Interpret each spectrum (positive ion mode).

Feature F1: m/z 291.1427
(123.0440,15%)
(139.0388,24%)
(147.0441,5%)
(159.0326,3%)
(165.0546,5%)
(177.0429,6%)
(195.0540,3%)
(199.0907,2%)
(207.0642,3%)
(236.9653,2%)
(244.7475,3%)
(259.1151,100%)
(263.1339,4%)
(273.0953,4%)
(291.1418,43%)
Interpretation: Small ions: 123.0440 C7H7O2+. RT 1.1 min.

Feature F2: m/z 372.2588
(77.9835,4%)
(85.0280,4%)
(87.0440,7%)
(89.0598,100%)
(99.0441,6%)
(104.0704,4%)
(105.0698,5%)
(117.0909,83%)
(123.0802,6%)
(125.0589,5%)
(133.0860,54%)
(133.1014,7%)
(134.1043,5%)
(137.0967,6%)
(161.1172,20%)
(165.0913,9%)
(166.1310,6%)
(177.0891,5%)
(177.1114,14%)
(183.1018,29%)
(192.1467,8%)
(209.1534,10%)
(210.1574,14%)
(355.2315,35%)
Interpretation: [M+NH4]+ of C16H34O8; best candidate, uncertain: CCOCCOCCOCCOCCOCCOCCOCCO. RT 2.9 min.
Peak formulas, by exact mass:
- 85.0280: C4H5O2+
- 87.0440: C4H7O2+
- 89.0598: C4H9O2+
- 99.0441: C5H7O2+
- 105.0698: C8H9+
- 117.0909: C6H13O2+
- 123.0802: C8H11O+
- 125.0589: C7H9O2+
- 133.0860: C6H13O3+
- 133.1014: C10H13+
- 137.0967: C9H13O+
- 161.1172: C8H17O3+
- 165.0913: C10H13O2+
- 177.1114: C8H17O4+
- 183.1018: C10H15O3+
- 209.1534: C13H21O2+
- 355.2315: C16H35O8+
Possible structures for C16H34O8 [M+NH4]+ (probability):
- 0.68 CCOCCOCCOCCOCCOCCOCCOCCO
- 0.32 other

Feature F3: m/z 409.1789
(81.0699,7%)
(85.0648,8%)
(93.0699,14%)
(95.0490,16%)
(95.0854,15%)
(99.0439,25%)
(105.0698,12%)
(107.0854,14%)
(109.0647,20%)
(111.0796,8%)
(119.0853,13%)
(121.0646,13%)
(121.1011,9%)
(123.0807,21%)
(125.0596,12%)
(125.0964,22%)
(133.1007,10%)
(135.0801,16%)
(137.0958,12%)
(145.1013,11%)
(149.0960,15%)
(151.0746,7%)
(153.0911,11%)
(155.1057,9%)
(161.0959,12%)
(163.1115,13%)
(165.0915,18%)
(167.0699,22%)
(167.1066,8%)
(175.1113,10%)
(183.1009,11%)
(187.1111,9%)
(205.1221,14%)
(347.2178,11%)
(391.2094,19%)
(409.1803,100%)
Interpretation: Candidate ion formulas, none certain: C28H25O3+ (95% of fragment height). Under C28H25O3+: fragment formulas: 205.1221 C13H17O2+, 187.1111 C13H15O+, 183.1009 C10H15O3+, 175.1113 C12H15O+, 167.1066 C10H15O2+, 167.0699 C9H11O3+, 165.0915 C10H13O2+, 163.1115 C11H15O+, 161.0959 C11H13O+, 155.1057 C9H15O2+, 153.0911 C9H13O2+, 151.0746 C9H11O2+, 149.0960 C10H13O+, 145.1013 C11H13+, 137.0958 C9H13O+, 133.1007 C10H13+, 125.0596 C7H9O2+, 123.0807 C8H11O+, 121.1011 C9H13+, 121.0646 C8H9O+, 119.0853 C9H11+, 111.0796 C7H11O+, 109.0647 C7H9O+, 107.0854 C8H11+, 105.0698 C8H9+, 99.0439 C5H7O2+, 95.0854 C7H11+, 95.0490 C6H7O+, 93.0699 C7H9+, 85.0648 C5H9O+, 81.0699 C6H9+. RT 3.8 min.

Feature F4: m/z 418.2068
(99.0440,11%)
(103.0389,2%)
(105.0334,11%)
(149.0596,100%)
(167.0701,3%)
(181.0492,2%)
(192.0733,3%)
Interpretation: [M+NH4]+ of C19H28O9; a weak lead is O=C(O)COCCOCCOCCOCCOCCOC(=O)c1ccccc1 or something close to it. RT 3.8 min.
Peak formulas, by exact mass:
- 99.0440: C5H7O2+
- 105.0334: C7H5O+
- 149.0596: C9H9O2+
Possible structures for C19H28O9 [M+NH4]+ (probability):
- 0.40 O=C(O)COCCOCCOCCOCCOCCOC(=O)c1ccccc1
- 0.60 other

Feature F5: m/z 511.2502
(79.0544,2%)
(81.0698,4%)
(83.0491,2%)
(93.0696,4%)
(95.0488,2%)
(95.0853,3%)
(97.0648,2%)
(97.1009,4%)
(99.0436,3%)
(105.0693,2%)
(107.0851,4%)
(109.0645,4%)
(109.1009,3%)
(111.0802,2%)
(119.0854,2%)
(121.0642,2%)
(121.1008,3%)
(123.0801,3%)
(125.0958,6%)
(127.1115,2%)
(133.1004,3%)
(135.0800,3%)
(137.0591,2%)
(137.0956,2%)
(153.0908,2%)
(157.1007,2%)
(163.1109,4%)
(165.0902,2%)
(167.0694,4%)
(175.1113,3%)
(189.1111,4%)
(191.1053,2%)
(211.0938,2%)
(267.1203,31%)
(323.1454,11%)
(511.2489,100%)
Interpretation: Tentative composition C24H40NaO10+. RT 4.4 min.
Peak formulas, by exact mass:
- 79.0544: C6H7+
- 81.0698: C6H9+
- 83.0491: C5H7O+
- 93.0696: C7H9+
- 95.0488: C6H7O+
- 95.0853: C7H11+
- 97.0648: C6H9O+
- 97.1009: C7H13+
- 99.0436: C5H7O2+
- 105.0693: C8H9+
- 107.0851: C8H11+
- 109.0645: C7H9O+
- 109.1009: C8H13+
- 111.0802: C7H11O+
- 119.0854: C9H11+
- 121.0642: C8H9O+
- 121.1008: C9H13+
- 123.0801: C8H11O+
- 127.1115: C8H15O+
- 133.1004: C10H13+
- 137.0591: C8H9O2+
- 137.0956: C9H13O+
- 153.0908: C9H13O2+
- 157.1007: C12H13+
- 163.1109: C11H15O+
- 165.0902: C10H13O2+
- 167.0694: C9H11O3+
- 175.1113: C12H15O+
- 189.1111: C9H17O4+
- 211.0938: C9H16NaO4+
- 267.1203: C12H20NaO5+
- 323.1454: C15H24NaO6+
- 511.2489: C24H40NaO10+ precursor

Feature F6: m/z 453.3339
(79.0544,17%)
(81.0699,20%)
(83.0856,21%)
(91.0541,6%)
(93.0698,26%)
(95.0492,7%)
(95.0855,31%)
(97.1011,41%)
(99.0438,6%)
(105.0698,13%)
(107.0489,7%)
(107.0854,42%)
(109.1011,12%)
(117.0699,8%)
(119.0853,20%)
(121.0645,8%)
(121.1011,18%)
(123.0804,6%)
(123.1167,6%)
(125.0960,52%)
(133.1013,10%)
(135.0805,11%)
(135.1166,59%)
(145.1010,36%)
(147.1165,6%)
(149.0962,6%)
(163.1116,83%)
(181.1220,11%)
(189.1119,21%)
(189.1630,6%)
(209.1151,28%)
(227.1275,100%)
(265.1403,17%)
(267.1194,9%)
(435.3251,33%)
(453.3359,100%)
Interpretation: Tentative composition C30H45O3+. RT 4.7 min.
Peak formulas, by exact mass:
- 79.0544: C6H7+
- 81.0699: C6H9+
- 83.0856: C6H11+
- 91.0541: C7H7+
- 93.0698: C7H9+
- 95.0492: C6H7O+
- 95.0855: C7H11+
- 97.1011: C7H13+
- 99.0438: C5H7O2+
- 105.0698: C8H9+
- 107.0489: C7H7O+
- 107.0854: C8H11+
- 109.1011: C8H13+
- 117.0699: C9H9+
- 119.0853: C9H11+
- 121.0645: C8H9O+
- 121.1011: C9H13+
- 123.0804: C8H11O+
- 123.1167: C9H15+
- 133.1013: C10H13+
- 135.1166: C10H15+
- 145.1010: C11H13+
- 147.1165: C11H15+
- 149.0962: C10H13O+
- 163.1116: C11H15O+
- 181.1220: C11H17O2+
- 189.1630: C14H21+
- 435.3251: C30H43O2+
- 453.3359: C30H45O3+ precursor

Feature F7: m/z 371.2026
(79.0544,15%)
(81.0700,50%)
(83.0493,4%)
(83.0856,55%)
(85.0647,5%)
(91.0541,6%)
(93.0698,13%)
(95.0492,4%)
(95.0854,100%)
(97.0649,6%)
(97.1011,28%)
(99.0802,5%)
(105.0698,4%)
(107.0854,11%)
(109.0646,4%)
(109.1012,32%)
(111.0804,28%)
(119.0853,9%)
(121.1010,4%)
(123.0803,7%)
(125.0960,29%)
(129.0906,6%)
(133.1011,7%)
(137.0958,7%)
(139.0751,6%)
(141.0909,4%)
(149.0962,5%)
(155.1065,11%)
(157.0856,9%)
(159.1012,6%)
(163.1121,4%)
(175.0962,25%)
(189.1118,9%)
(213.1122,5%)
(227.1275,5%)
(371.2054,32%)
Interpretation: Small ions: 159.1012 C8H15O3+, 157.0856 C8H13O3+, 155.1065 C9H15O2+, 149.0962 C10H13O+, 137.0958 C9H13O+, 133.1011 C10H13+, 129.0906 C7H13O2+, 123.0803 C8H11O+, 119.0853 C9H11+, 111.0804 C7H11O+, 109.1012 C8H13+, 107.0854 C8H11+, 97.1011 C7H13+, 97.0649 C6H9O+, 95.0854 C7H11+, 93.0698 C7H9+, 91.0541 C7H7+, 83.0856 C6H11+, 81.0700 C6H9+, 79.0544 C6H7+. Candidate ion formulas, none certain: C14H31N2O9+ (100% of fragment height). RT 5.0 min.

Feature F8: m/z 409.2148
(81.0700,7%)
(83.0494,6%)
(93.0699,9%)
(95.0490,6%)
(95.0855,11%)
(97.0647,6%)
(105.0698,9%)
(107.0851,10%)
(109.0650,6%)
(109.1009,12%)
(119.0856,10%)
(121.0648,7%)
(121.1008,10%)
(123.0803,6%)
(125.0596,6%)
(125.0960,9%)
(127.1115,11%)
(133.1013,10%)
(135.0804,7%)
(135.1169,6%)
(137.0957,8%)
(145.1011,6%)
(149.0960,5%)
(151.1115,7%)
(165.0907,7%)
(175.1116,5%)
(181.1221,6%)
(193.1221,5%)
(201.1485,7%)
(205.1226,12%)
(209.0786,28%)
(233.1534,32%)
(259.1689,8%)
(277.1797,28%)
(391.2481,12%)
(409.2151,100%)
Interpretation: Small ions: 151.1115 C10H15O+, 149.0960 C10H13O+, 145.1011 C11H13+, 137.0957 C9H13O+, 135.1169 C10H15+, 133.1013 C10H13+, 127.1115 C8H15O+, 125.0596 C7H9O2+, 123.0803 C8H11O+, 121.1008 C9H13+, 121.0648 C8H9O+, 119.0856 C9H11+, 109.1009 C8H13+, 109.0650 C7H9O+, 107.0851 C8H11+, 105.0698 C8H9+, 97.0647 C6H9O+, 95.0855 C7H11+, 95.0490 C6H7O+, 93.0699 C7H9+, 83.0494 C5H7O+, 81.0700 C6H9+. RT 5.3 min.

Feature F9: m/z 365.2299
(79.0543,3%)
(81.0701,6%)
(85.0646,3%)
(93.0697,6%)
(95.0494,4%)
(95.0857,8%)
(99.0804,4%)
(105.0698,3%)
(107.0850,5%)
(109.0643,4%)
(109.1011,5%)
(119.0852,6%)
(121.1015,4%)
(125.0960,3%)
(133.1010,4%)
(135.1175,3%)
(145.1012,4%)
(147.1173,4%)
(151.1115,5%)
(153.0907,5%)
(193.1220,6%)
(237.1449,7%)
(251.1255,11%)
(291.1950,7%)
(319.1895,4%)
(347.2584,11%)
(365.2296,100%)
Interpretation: Composition C19H34NaO5+; not identified further. This ion alone may not settle the call. RT 5.9 min.
Peak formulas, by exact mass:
- 79.0543: C6H7+
- 81.0701: C6H9+
- 85.0646: C5H9O+
- 93.0697: C7H9+
- 95.0494: C6H7O+
- 95.0857: C7H11+
- 99.0804: C6H11O+
- 105.0698: C8H9+
- 107.0850: C8H11+
- 109.0643: C7H9O+
- 109.1011: C8H13+
- 119.0852: C9H11+
- 121.1015: C9H13+
- 133.1010: C10H13+
- 135.1175: C10H15+
- 145.1012: C11H13+
- 147.1173: C11H15+
- 151.1115: C10H15O+
- 153.0907: C9H13O2+
- 193.1220: C12H17O2+
- 251.1255: C12H20NaO4+
- 291.1950: C18H27O3+
- 365.2296: C19H34NaO5+ precursor

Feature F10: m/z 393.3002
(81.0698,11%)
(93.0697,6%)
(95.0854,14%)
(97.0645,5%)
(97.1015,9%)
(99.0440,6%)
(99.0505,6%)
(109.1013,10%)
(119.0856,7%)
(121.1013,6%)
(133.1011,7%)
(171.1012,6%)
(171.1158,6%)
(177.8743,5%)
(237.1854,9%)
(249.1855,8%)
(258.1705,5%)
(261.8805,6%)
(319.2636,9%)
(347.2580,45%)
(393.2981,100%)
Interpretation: Tentative composition C24H41O4+. RT 7.0 min.
Peak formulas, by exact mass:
- 81.0698: C6H9+
- 93.0697: C7H9+
- 95.0854: C7H11+
- 97.0645: C6H9O+
- 97.1015: C7H13+
- 99.0440: C5H7O2+
- 109.1013: C8H13+
- 119.0856: C9H11+
- 121.1013: C9H13+
- 133.1011: C10H13+
- 171.1012: C9H15O3+
- 171.1158: C13H15+
- 237.1854: C15H25O2+
- 249.1855: C16H25O2+
- 319.2636: C21H35O2+
- 347.2580: C22H35O3+
- 393.2981: C24H41O4+ precursor
Possible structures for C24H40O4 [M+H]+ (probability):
- 0.15 C=C1CCCC2C1(C)CCC(C)C2(C)CCC1(C)CCC(C(C)C(=O)O)OO1
- 0.06 Muqubilin, CC(=CCCC1(C)CCC(C(C)C(=O)O)OO1)CCC1=C(C)CCCC1(C)C
- 0.04 Mycaperoxide H, CC(C(=O)O)C1CCC(C)(CCC2(C)C3=CCCC(C)(C)C3CCC2C)OO1
- 0.75 other

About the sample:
Species named by the depositors: Homo sapiens
Instrument: Q Exactive
Run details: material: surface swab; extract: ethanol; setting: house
Dataset: Homechem LCMS data
Keywords: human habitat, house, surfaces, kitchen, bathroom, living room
